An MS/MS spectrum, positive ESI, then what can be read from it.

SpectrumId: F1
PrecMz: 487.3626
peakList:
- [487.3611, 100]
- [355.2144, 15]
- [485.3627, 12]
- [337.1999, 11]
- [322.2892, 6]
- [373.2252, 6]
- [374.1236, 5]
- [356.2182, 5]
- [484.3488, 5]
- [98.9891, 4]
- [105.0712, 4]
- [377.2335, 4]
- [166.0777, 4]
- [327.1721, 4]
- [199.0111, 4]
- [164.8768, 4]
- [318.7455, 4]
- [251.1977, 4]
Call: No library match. No formula scored well. Fragments with one fitting formula: 105.0712 C8H9+. tR 10.9 min.

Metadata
Organism or sample type: Homo sapiens
Instrument: maXis
Study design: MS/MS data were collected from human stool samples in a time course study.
Material: stool
Method: maXis instrument, MS/MS
Dataset: Human Stool Study from Human Stool
Tags: Human, Time Course, Stool
Repository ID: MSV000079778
